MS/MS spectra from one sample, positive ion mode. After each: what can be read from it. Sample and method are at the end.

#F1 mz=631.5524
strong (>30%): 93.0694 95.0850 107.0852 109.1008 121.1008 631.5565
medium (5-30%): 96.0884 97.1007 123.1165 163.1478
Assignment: By mass alone: 163.1478 C12H19+, 123.1165 C9H15+, 121.1008 C9H13+, 109.1008 C8H13+, 107.0852 C8H11+, 97.1007 C7H13+, 95.0850 C7H11+, 93.0694 C7H9+. Formula candidates: C43H71N2O+, score 0.39. It comes off at 3092 s.

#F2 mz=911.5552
strong (>30%): 282.9805 651.5668
medium (5-30%): 629.6167 [C41H82NaO2+] 669.5851
weak (<5%): 627.3764 650.7838 652.2152
Assignment: Likely the lipid PI 38:3 (C47H85O13P, [M+Na]+). A better scan would help confirm this. Estimated probability 0.86. It comes off at 3096 s.

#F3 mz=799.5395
strong (>30%): 120.9658 339.2888 [C21H39O3+] 341.3040 [C21H41O3+] 459.2470 [C21H41NaO7P+] 461.2625 [C21H43NaO7P+]
medium (5-30%): 195.0026 [C3H9NaO6P+] 361.2709 [C21H38NaO3+] 363.2859 [C21H40NaO3+]
weak (<5%): 184.0729 441.2372
Assignment: Best ion formula, uncertain: C42H81NaO10P+. It comes off at 3103 s.

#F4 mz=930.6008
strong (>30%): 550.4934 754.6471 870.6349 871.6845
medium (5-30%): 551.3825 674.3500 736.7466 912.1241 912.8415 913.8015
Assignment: Best ion formula, uncertain: C49H89NO13P+. It comes off at 3129 s.

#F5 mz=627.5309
strong (>30%): 95.0850 [C7H11+] 119.0851 [C9H11+] 341.3038 [C21H41O3+]
medium (5-30%): 91.0537 [C7H7+] 93.0693 [C7H9+] 105.0694 [C8H9+] 109.1008 [C8H13+] 133.1008 [C10H13+] 203.1787 [C15H23+] 627.5311 [precursor]
Assignment: Best ion formula, uncertain: C41H71O4+. It comes off at 3132 s.

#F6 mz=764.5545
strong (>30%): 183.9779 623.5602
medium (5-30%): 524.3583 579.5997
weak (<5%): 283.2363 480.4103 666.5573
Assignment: Best ion formula, uncertain: C44H79NO7P+. A better scan would help confirm this. It comes off at 3136 s.

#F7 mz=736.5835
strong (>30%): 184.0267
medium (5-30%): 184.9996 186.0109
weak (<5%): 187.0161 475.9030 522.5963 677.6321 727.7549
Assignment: Best ion formula, uncertain: C40H83NO8P+. A better scan would help confirm this. It comes off at 3139 s.

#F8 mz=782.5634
strong (>30%): 183.9542 722.5076 [C41H73NO7P+] 723.4882
medium (5-30%): 598.5258 599.5435 721.5126 [C42H74O7P+]
weak (<5%): 597.4764
Assignment: Likely the lipid PC 36:4 (C44H80NO8P, [M+H]+). A better scan would help confirm this. Estimated probability 0.73. It comes off at 3144 s.

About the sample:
Source: Homo sapiens
MS platform: LTQ Orbitrap Velos
Preparation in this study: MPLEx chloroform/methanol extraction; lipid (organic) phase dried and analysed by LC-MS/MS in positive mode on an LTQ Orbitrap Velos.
Time: 7 hours
Method: lipidomics, positive mode
Treatment: mock infection
Material: Calu-3 2B4 cells
Title: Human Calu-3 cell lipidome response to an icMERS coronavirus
